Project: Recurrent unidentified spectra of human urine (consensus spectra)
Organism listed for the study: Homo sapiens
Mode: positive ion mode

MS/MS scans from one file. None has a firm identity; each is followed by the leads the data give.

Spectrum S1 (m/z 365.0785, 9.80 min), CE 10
365.0786 100 precursor
285.0423 1 C12H13O6S+ loss of C2H5N2Na
199.0218 2
189.0521 1 C9H10NaO3+
Result: Ion C14H18N2NaO6S+, likely [M+Na]+ of C14H18N2O6S; structure open. Another ion of the same compound would help confirm this.

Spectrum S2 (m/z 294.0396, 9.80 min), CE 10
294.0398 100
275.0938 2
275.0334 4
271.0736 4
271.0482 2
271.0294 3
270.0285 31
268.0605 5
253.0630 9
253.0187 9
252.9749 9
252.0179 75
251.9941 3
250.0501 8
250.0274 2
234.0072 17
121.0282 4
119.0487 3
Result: Precursor loses CO2 to 250.0501.

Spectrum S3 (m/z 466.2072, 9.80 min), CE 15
466.2067 100 precursor
359.1124 6
290.1752 68 C17H24NO3+
290.1387 8 C16H20NO4+
290.1024 4 C15H16NO5+
183.0806 79 C13H11O+
178.2260 3
155.0855 5 C12H11+
141.0182 4 C6H5O4+
90.0915 41 C4H12NO+
Result: Ion C23H32NO9+, likely [M+H]+ of C23H31NO9; structure open. Likely class: Organooxygen compounds.

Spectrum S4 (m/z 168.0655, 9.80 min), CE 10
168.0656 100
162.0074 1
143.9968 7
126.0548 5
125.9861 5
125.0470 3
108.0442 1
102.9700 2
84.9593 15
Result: Best ion formula, uncertain: C8H10NO3+. The call may need more than this one scan.

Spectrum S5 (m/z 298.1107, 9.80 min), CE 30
298.1105 18 precursor
281.0090 3
275.0704 9
267.0682 3
257.0590 5
256.2636 5
255.1020 6
254.0710 4
253.0035 4
238.9873 6
237.0911 10
219.1573 11
218.1538 100 C14H20NO+ loss of SO3
208.0279 5
195.9689 3
187.1116 28 C13H15O+
155.0702 5 C8H11O3+
145.0647 5 C10H9O+
136.0616 22 C4H10NO4+
121.0282 14 C7H5O2+
107.0490 6 C7H7O+
95.0853 6 C7H11+
85.0283 6 C4H5O2+
81.0697 4 C6H9+
71.0853 3
69.0696 3
67.0540 4 C5H7+
57.0697 3
Result: Ion C14H20NO4S+, likely [M+H]+ of C14H19NO4S; structure open. Likely class: Organic sulfuric acids and derivatives. A better scan would help confirm this.

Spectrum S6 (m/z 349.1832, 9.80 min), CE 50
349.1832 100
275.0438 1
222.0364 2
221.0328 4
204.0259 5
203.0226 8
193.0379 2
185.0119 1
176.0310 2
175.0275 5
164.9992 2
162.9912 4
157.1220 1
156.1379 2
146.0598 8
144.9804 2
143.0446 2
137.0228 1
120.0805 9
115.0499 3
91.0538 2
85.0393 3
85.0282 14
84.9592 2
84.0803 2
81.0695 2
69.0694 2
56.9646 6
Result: Small ions: 146.0598 C9H8NO+, 120.0805 C8H10N+, 85.0393 C3H5N2O+, 85.0282 C4H5O2+. Often a marker: 120.0805 (phenylalanine immonium); isomers are possible.

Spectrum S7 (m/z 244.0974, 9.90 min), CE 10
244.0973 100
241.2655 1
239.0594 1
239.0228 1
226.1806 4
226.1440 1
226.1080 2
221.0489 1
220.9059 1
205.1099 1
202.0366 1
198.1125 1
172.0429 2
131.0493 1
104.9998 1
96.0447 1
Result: Best ion formula, uncertain: C14H14NO3+. A better scan would help confirm this.

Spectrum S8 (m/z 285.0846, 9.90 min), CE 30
285.0847 100 precursor
267.0740 5 C13H12N2NaO3+ loss of H2O
243.0740 48 C11H12N2NaO3+ loss of C2H2O
240.1018 16
225.0634 13 C11H10N2NaO2+ loss of C2H4O2
220.9060 10
198.0716 4
198.0521 16 C10H9NNaO2+ loss of C3H5NO2
197.0684 51 C10H10N2NaO+ loss of C3H4O3
187.0525 6
186.0494 13
160.0281 9
142.0174 6
130.0496 6 C5H8NO3+
119.0729 11 C8H9N+•
103.0752 6 C5H11O2+
103.0387 4 C4H7O3+
97.0644 5 C6H9O+
95.0855 10 C7H11+
91.0539 4 C7H7+
89.0596 14 C4H9O2+
88.0754 5 C4H10NO+
86.0963 12
85.0282 56 C4H5O2+
81.0697 8 C6H9+
60.0806 6 C3H10N+
59.0490 8 C3H7O+
56.9645 4
Result: Ion C13H14N2NaO4+, likely [M+Na]+ of C13H14N2O4; structure open.

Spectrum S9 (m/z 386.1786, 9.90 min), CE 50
338.8112 3
337.7780 4
289.0647 4
245.0893 4
229.7729 3
210.1463 40 C10H21NNaO2+
196.1120 9 C14H14N+
170.1539 100 C10H20NO+
150.0622 5
149.0593 6 C9H9O2+
145.0076 4
131.0490 4
128.1069 10 C7H14NO+
112.0756 11 C6H10NO+
105.0699 5 C8H9+
95.9862 3
90.1016 4
84.9597 4
84.0806 4
75.9897 2
70.0650 8 C4H8N+
58.0287 4 C2H4NO+
57.0700 19 C4H9+
Result: Ion C16H29NNaO8+, likely [M+Na]+ of C16H29NO8; structure open.

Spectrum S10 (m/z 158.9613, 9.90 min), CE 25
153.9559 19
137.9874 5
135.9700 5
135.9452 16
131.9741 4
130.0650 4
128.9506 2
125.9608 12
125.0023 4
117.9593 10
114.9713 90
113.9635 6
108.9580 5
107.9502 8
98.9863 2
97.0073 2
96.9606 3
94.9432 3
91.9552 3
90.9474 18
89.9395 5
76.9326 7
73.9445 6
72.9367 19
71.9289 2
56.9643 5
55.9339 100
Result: Reads as inorganic or metal-containing ion.

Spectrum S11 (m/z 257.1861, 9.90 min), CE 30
257.1859 100 precursor
226.9632 2
214.9632 2
213.0242 1
211.1805 35 C12H23N2O+ loss of CH2O2
207.9494 1
200.9186 3
187.0079 2
173.9412 2
171.7979 1
154.1601 1
144.1016 3 C7H14NO2+
143.1178 1
142.9817 1
135.9681 1
135.0074 1
133.1014 1
116.9970 1
95.8543 1
89.0597 2
86.0964 2 C5H12N+
62.8852 1
55.0434 1
Result: Ion C13H25N2O3+, likely [M+H]+ of C13H24N2O3; structure open.

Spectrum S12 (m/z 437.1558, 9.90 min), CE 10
437.1606 27 precursor
413.9359 4
354.0209 4
329.9292 4
327.0587 4
297.3561 4
280.1052 3
261.1237 100 C14H17N2O3+
261.0739 17
252.0372 4
246.9042 4
244.0461 5 C9H10NO7+
243.0574 3
213.0381 4
212.1614 2
148.1041 4
86.0065 4
76.0160 4
71.0807 2
Result: Ion C20H25N2O9+, likely [M+H]+ of C20H24N2O9; structure open. Likely class: Organooxygen compounds. A better scan would help confirm this.
Chance of each structure for C20H24N2O9 [M+H]+: O=C(O)C1OC(OC2CC3C(=O)NC(Cc4ccccc4)C(=O)N3C2)C(O)C(O)C1O (in silico) (0.17) | something else (0.83)

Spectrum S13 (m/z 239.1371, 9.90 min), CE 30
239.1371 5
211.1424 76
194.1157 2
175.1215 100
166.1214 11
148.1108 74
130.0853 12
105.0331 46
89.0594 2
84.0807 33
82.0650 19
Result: Precursor loses CO to 211.1424, CH2O2 + H2O to 175.1215. Small ions: 84.0807 C5H10N+, 82.0650 C5H8N+. Often a marker: 84.0807 (lysine or pipecolate immonium); isomers are possible.

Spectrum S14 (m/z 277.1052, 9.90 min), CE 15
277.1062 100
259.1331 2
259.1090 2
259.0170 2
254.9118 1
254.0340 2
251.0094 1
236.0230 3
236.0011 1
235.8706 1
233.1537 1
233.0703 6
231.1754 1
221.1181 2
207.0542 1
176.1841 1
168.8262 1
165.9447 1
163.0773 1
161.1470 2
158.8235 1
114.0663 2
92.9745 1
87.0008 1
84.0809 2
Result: Probably not a sample metabolite as such: iron adduct ion, FeC7H24N3O3Na+. A better scan would help confirm this.

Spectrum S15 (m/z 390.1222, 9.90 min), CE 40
310.1651 12 C16H24NO5+ loss of SO3
251.0916 5 C13H15O5+
149.0599 29 C9H9O2+
144.1021 5 C7H14NO2+
121.0650 6 C8H9O+
85.0286 100 C4H5O2+
60.0810 10 C3H10N+
Result: Ion C16H24NO8S+, likely [M+H]+ of C16H23NO8S; structure open.
Chance of each structure for C16H23NO8S [M+H]+: C[N+](C)(C)CC(CC(=O)[O-])OC(=O)CCc1cccc(OS(=O)(=O)O)c1 (in silico) (0.16) | something else (0.84)
